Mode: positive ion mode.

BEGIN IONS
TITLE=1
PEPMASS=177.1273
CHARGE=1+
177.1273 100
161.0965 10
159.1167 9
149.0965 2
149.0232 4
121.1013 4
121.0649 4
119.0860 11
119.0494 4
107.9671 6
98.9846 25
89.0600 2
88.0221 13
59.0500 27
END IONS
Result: C12H17O+; most likely C12H16O as [M+H]+. No structure assigned. Retention 46 s.
Peaks:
- 177.1273 C12H17O+ (precursor)
- 161.0965 C11H13O+
- 159.1167 C12H15+
- 149.0965 C10H13O+
- 121.1013 C9H13+
- 121.0649 C8H9O+
- 119.0860 C9H11+
- 119.0494 C8H7O+
- 59.0500 C3H7O+

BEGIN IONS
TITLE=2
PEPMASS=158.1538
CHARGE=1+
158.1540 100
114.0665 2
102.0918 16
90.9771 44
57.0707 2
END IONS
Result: C9H20NO+; most likely C9H19NO as [M+H]+. No structure assigned. Retention 4 s.

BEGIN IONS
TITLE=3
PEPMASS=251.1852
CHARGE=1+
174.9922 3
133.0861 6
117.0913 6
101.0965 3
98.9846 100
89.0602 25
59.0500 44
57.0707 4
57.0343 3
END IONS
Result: The ion is C12H27O5+. Some main peaks are unassigned, so the spectrum may be mixed. Retention 56 s.

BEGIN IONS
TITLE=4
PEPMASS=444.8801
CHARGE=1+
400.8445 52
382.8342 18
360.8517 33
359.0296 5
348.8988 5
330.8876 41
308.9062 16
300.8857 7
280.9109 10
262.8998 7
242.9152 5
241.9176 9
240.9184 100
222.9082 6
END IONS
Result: Reads as inorganic or metal-containing ion. Retention 28 s.

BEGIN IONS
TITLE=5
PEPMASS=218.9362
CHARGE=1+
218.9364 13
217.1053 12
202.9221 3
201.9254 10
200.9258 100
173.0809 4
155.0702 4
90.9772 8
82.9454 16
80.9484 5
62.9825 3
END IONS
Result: Reads as inorganic or metal-containing ion. Retention 4 s.

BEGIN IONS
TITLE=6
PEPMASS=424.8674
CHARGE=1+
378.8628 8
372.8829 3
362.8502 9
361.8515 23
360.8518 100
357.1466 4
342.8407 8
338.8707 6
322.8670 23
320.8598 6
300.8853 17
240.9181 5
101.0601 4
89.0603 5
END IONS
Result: Reads as inorganic or metal-containing ion. Retention 22 s.

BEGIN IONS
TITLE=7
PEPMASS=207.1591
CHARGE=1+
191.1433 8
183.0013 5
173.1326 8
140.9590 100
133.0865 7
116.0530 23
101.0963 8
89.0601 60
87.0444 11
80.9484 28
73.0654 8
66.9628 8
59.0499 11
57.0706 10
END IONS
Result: The ion is C10H23O4+. Retention 51 s.

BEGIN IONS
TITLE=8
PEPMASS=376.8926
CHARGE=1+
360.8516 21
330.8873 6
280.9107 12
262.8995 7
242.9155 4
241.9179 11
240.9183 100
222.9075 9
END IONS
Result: Reads as inorganic or metal-containing ion. Retention 12 s.

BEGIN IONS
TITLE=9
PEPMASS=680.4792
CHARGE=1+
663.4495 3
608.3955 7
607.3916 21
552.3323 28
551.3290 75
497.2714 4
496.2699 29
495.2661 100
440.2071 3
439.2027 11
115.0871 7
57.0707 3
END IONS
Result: [M+NH4]+ of C42H63O4P, probably Tris(2,4-di-tert-butylphenyl)phosphate, CC(C)(C)c1ccc(OP(=O)(Oc2ccc(C(C)(C)C)cc2C(C)(C)C)Oc2ccc(C(C)(C)C)cc2C(C)(C)C)c(C(C)(C)C)c1. Retention 38 s.
Peaks:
- 607.3916 C38H56O4P+
- 551.3290 C34H48O4P+
- 495.2661 C30H40O4P+
- 439.2027 C26H32O4P+
Possible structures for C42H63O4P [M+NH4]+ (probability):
- 73% Tris(2,4-di-tert-butylphenyl)phosphate, CC(C)(C)c1ccc(OP(=O)(Oc2ccc(C(C)(C)C)cc2C(C)(C)C)Oc2ccc(C(C)(C)C)cc2C(C)(C)C)c(C(C)(C)C)c1
- 27% none of these

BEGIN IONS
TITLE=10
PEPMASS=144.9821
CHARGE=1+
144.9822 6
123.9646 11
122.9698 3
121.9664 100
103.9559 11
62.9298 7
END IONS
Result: Reads as inorganic or metal-containing ion. Retention 15 s.

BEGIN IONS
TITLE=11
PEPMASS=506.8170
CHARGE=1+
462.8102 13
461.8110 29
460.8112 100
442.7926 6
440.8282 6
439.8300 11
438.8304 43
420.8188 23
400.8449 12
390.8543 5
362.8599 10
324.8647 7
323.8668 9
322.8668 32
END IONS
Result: Reads as inorganic or metal-containing ion. Retention 25 s.

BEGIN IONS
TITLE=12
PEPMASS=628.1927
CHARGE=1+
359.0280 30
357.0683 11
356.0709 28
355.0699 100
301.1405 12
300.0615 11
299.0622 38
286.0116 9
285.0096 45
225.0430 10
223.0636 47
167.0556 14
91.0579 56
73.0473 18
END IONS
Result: Reads as siloxane background ion. Retention 38 s.

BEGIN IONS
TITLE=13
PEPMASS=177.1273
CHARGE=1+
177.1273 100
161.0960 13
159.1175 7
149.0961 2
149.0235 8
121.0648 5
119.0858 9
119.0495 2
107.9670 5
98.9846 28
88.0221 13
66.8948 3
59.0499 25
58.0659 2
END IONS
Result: C12H17O+; most likely C12H16O as [M+H]+. No structure assigned. Retention 12 s.
Peaks:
- 177.1273 C12H17O+ (precursor)
- 161.0960 C11H13O+
- 159.1175 C12H15+
- 149.0961 C10H13O+
- 121.0648 C8H9O+
- 119.0858 C9H11+
- 119.0495 C8H7O+
- 59.0499 C3H7O+

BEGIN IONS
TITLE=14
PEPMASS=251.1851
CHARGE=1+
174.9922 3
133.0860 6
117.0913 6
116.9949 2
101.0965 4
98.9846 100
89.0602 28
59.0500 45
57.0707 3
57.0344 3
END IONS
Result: The ion is C12H27O5+. Some main peaks are unassigned, so the spectrum may be mixed. Retention 82 s.

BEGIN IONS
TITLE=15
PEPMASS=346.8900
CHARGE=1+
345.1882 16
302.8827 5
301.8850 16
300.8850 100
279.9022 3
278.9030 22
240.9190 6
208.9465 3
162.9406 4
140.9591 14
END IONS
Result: Likely salt cluster ion: C4H5O8ClNa4K+. Retention 25 s.

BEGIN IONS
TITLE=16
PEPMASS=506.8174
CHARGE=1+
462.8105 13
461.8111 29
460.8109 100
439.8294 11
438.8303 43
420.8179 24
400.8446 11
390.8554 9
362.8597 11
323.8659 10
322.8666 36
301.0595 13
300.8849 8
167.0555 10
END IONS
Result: Reads as inorganic or metal-containing ion. Retention 49 s.

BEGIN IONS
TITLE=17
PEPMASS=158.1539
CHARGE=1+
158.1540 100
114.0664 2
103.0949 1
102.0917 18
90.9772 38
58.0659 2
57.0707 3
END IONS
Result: Tentative composition C9H20NO+. Retention 83 s.

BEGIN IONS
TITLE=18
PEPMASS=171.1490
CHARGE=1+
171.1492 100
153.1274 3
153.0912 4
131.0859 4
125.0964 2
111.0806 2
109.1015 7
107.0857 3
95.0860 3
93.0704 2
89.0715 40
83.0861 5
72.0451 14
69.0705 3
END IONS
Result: [M+H]+ of C9H18N2O; best candidate, uncertain: 3-Cyclohexyl-1,1-dimethylurea, CN(C)C(=O)NC1CCCCC1. Retention 38 s.
Peaks:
- 171.1492 C9H19N2O+ (precursor)
- 125.0964 C8H13O+
- 111.0806 C7H11O+
- 109.1015 C8H13+
- 107.0857 C8H11+
- 95.0860 C7H11+
- 93.0704 C7H9+
- 89.0715 C3H9N2O+
- 83.0861 C6H11+
- 72.0451 C3H6NO+
- 69.0705 C5H9+
Possible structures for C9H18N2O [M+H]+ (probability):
- 61% 3-Cyclohexyl-1,1-dimethylurea, CN(C)C(=O)NC1CCCCC1
- 39% none of these

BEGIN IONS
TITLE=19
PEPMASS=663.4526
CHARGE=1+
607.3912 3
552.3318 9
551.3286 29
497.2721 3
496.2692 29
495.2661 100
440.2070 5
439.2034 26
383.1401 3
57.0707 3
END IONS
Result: [M+H]+ of C42H63O4P, probably Tris(2,4-di-tert-butylphenyl)phosphate, CC(C)(C)c1ccc(OP(=O)(Oc2ccc(C(C)(C)C)cc2C(C)(C)C)Oc2ccc(C(C)(C)C)cc2C(C)(C)C)c(C(C)(C)C)c1. Retention 38 s.
Peaks:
- 551.3286 C34H48O4P+
- 495.2661 C30H40O4P+
- 439.2034 C26H32O4P+
Possible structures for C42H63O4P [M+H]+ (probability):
- 84% Tris(2,4-di-tert-butylphenyl)phosphate, CC(C)(C)c1ccc(OP(=O)(Oc2ccc(C(C)(C)C)cc2C(C)(C)C)Oc2ccc(C(C)(C)C)cc2C(C)(C)C)c(C(C)(C)C)c1
- 16% none of these

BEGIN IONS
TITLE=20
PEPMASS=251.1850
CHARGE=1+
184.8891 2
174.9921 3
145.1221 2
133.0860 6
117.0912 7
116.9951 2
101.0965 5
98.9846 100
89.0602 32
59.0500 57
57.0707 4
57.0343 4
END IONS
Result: The ion is C12H27O5+. Some main peaks are unassigned, so the spectrum may be mixed. Retention 17 s.

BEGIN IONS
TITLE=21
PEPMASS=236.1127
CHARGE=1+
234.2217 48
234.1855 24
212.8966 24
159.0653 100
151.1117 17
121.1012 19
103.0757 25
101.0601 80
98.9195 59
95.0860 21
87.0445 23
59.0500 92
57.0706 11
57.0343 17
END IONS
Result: Tentative composition C9H18NO6+. Retention 41 s.
Peaks:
- 159.0653 C7H11O4+
- 103.0757 C5H11O2+
- 101.0601 C5H9O2+
- 95.0860 C7H11+
- 87.0445 C4H7O2+
- 59.0500 C3H7O+
- 57.0706 C4H9+
- 57.0343 C3H5O+
Possible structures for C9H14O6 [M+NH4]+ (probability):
- 30% triacetin, CC(=O)OCC(COC(C)=O)OC(C)=O
- 70% none of these

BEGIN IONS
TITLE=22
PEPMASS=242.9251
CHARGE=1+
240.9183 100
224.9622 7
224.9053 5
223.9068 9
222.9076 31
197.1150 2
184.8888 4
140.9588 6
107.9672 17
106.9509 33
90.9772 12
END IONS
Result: Reads as inorganic or metal-containing ion. Retention 20 s.

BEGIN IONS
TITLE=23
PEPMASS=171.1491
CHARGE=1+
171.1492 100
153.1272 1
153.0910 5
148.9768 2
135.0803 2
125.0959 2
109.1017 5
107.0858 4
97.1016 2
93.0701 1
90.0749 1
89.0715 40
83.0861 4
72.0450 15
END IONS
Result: [M+H]+ of C9H18N2O; best candidate, uncertain: 3-Cyclohexyl-1,1-dimethylurea, CN(C)C(=O)NC1CCCCC1. Retention 77 s.
Peaks:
- 171.1492 C9H19N2O+ (precursor)
- 125.0959 C8H13O+
- 109.1017 C8H13+
- 107.0858 C8H11+
- 97.1016 C7H13+
- 89.0715 C3H9N2O+
- 83.0861 C6H11+
- 72.0450 C3H6NO+
Possible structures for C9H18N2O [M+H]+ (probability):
- 63% 3-Cyclohexyl-1,1-dimethylurea, CN(C)C(=O)NC1CCCCC1
- 37% none of these

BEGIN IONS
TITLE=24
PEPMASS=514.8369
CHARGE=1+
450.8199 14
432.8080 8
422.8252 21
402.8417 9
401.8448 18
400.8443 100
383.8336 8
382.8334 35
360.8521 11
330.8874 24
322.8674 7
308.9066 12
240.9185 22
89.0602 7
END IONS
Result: Reads as inorganic or metal-containing ion. Retention 9 s.

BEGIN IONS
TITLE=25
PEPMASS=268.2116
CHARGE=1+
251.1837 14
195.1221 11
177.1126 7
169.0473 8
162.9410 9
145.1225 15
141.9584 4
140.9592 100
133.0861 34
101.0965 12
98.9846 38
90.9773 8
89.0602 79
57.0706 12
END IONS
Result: The ion is C12H30NO5+. Retention 75 s.
Peaks:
- 251.1837 C12H27O5+
- 195.1221 C8H19O5+
- 145.1225 C8H17O2+
- 133.0861 C6H13O3+
- 101.0965 C6H13O+
- 89.0602 C4H9O2+
- 57.0706 C4H9+

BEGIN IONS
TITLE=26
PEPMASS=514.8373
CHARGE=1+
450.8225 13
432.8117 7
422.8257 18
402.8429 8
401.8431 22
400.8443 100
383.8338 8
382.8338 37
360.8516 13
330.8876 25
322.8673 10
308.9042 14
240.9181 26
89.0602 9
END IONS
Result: Reads as inorganic or metal-containing ion. Retention 46 s.

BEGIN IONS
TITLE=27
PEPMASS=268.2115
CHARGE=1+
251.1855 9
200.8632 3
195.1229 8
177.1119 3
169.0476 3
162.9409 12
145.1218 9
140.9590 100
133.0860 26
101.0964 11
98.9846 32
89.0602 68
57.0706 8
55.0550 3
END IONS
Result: The ion is C12H30NO5+. Some main peaks are unassigned, so the spectrum may be mixed. Retention 7 s.

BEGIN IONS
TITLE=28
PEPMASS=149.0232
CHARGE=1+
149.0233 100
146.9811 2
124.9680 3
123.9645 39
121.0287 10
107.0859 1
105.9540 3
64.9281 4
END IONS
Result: The ion is C8H5O3+. Retention 36 s.

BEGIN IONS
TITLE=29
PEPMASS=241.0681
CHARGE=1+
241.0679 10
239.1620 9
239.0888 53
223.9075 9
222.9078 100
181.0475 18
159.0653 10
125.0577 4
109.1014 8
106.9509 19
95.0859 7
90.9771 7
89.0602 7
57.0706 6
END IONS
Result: Tentative composition C9H14NaO6+. Another ion of the same compound would help confirm this. Retention 41 s.

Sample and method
Organism or sample type: Thalassiosira weissflogii
MS platform: Q Exactive Plus
Treatment: hydrogen peroxide hydrolysis (3% H2O2, 50 C, 8 h)
Material: mannose-rich polymer (slime)
Title: Cut slime Mannose partlial hydrolysis 1-10dilution LC-MS HILIC Orbitrap pos+neg MSMStop5
MassIVE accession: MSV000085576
